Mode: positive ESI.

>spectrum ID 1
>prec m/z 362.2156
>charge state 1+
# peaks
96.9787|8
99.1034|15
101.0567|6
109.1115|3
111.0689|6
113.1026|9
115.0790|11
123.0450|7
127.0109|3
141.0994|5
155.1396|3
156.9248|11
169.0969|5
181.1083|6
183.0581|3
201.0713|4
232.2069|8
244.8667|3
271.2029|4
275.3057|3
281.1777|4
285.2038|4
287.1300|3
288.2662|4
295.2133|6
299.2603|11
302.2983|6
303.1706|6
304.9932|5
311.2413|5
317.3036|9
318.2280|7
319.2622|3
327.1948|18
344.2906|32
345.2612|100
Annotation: Composition C17H32NO7+; not identified further. A better scan would help confirm this. Some main peaks are unassigned, so the spectrum may be mixed. Retention time: 0.1 min.

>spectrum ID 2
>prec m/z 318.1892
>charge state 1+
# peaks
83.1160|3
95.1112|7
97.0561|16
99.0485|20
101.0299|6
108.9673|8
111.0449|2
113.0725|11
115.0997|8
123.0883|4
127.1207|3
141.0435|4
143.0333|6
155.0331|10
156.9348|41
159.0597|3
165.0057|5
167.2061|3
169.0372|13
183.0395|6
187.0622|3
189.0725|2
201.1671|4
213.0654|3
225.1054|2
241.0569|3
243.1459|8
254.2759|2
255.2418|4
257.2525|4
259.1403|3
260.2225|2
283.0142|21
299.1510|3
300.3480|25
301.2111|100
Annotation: Composition C15H28NO6+; not identified further. A better scan would help confirm this. Some main peaks are unassigned, so the spectrum may be mixed. Retention time: 0.1 min.

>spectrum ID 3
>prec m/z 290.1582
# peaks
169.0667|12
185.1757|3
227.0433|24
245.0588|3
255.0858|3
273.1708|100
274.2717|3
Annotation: Composition C13H24NO6+; not identified further. A better scan would help confirm this. Some main peaks are unassigned, so the spectrum may be mixed. Retention time: 0.2 min.

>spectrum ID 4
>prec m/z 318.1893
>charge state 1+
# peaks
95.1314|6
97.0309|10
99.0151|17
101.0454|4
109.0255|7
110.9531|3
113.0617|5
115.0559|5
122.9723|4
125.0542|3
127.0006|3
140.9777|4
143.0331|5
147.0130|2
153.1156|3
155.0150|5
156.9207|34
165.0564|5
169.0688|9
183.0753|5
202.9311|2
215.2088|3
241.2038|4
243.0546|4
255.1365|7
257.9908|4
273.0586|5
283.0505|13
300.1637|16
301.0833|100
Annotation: Composition C15H28NO6+; not identified further. A better scan would help confirm this. Some main peaks are unassigned, so the spectrum may be mixed. Retention time: 0.7 min.

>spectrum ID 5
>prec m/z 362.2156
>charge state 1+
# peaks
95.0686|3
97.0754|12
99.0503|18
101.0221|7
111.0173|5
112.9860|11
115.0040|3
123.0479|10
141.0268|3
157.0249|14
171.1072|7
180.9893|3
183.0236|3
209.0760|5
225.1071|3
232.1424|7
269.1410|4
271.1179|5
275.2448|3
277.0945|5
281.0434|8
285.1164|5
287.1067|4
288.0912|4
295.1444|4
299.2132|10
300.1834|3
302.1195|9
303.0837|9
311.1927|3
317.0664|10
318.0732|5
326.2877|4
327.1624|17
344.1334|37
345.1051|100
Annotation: Composition C17H32NO7+; not identified further. A better scan would help confirm this. Some main peaks are unassigned, so the spectrum may be mixed. Retention time: 0.7 min.

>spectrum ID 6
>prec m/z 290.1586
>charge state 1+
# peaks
169.0392|12
185.1128|4
227.0131|23
255.0978|4
273.1328|100 [C13H21O6+ (loss of NH3)]
Annotation: C13H24NO6+; most likely C13H20O6 as [M+NH4]+. No structure assigned. A better scan would help confirm this. Confidence 0.86. Retention time: 0.8 min.
Possible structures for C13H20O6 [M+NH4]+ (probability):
- 6,8-dioxotridecanedioic acid, O=C(O)CCCCC(=O)CC(=O)CCCCC(=O)O (0.04)
- CCC1CC(=O)OC(C)CC(=O)OC(C)CC(=O)O1 (0.03)
- CC(C)(CC(=O)CC(=O)CC(C)(C)C(=O)O)C(=O)O (in silico) (0.03)
- none of these (0.90)

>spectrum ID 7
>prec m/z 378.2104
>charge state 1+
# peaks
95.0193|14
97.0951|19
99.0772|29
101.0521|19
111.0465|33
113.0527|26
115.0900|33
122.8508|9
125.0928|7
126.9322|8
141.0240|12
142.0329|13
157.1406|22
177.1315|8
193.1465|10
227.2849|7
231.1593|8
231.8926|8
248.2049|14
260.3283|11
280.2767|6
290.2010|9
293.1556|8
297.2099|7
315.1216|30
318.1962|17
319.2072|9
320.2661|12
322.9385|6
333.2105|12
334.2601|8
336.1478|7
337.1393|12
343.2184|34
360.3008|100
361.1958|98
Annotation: Ion formula probably C17H32NO8+. A better scan would help confirm this. Some main peaks are unassigned, so the spectrum may be mixed. Retention time: 1.2 min.

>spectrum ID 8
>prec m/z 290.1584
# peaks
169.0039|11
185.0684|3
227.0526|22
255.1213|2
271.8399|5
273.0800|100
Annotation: Composition C13H24NO6+; not identified further. A better scan would help confirm this. Some main peaks are unassigned, so the spectrum may be mixed. Retention time: 1.2 min.

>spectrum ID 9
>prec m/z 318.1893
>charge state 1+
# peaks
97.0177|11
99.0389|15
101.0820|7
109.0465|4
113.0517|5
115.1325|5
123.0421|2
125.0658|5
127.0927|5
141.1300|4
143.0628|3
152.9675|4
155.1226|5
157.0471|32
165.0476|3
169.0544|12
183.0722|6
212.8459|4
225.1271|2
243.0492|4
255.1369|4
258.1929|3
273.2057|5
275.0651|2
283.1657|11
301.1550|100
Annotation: Composition C15H28NO6+; not identified further. A better scan would help confirm this. Some main peaks are unassigned, so the spectrum may be mixed. Retention time: 1.3 min.

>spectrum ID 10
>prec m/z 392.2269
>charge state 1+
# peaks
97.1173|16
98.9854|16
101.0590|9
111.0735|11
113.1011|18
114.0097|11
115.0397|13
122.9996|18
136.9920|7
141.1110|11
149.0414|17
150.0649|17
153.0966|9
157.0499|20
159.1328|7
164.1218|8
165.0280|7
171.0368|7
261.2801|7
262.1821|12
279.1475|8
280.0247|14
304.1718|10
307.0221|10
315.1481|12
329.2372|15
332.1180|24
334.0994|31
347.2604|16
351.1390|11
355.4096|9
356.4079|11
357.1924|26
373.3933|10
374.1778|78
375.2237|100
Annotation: By mass alone: 157.0499 C8H5N4+, 101.0590 C5H9O2+. Retention time: 1.5 min.

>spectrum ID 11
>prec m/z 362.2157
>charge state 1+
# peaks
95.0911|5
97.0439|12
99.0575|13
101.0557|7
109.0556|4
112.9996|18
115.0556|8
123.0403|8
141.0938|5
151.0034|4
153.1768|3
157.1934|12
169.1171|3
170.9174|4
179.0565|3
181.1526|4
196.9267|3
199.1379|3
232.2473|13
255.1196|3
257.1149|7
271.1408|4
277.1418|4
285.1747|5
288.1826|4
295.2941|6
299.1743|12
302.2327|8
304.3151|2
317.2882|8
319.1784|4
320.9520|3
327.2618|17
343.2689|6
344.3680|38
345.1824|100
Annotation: Composition C17H32NO7+; not identified further. A better scan would help confirm this. Some main peaks are unassigned, so the spectrum may be mixed. Retention time: 1.5 min.

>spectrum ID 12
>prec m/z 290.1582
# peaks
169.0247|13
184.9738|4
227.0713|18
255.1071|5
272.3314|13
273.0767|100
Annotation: Composition C13H24NO6+; not identified further. A better scan would help confirm this. Some main peaks are unassigned, so the spectrum may be mixed. Retention time: 2.0 min.

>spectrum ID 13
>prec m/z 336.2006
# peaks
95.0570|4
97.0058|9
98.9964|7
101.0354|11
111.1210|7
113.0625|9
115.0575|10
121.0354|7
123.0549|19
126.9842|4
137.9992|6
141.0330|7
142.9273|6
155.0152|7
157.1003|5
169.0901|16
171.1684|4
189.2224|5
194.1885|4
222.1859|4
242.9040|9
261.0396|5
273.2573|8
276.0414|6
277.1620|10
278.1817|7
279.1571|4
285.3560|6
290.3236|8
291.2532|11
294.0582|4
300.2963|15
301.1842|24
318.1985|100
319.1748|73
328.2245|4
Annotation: Losses from the precursor: NH3 to 319.1748. By mass alone: 123.0549 C6H7N2O+. Retention time: 2.1 min.

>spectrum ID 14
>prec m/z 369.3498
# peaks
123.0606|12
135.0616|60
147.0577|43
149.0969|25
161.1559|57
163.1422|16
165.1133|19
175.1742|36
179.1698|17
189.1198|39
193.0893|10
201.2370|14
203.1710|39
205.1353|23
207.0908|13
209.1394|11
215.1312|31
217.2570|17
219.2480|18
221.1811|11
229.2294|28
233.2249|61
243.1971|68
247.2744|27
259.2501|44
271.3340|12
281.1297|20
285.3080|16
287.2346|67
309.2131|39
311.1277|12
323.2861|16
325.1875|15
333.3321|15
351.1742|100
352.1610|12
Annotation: Composition C27H45+; not identified further. A better scan would help confirm this. Some main peaks are unassigned, so the spectrum may be mixed. Retention time: 2.1 min.

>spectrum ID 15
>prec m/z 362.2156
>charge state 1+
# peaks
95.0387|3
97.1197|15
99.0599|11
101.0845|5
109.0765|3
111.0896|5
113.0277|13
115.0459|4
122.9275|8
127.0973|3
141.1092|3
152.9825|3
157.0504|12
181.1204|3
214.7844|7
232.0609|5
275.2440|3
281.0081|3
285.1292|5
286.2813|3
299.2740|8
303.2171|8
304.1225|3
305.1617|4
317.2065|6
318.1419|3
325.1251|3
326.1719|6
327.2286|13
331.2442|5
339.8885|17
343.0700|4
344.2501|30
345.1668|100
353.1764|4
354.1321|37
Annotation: Composition C17H32NO7+; not identified further. A better scan would help confirm this. Some main peaks are unassigned, so the spectrum may be mixed. Retention time: 2.2 min.

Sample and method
Acquired on: LTQ Velos ETD
Sample: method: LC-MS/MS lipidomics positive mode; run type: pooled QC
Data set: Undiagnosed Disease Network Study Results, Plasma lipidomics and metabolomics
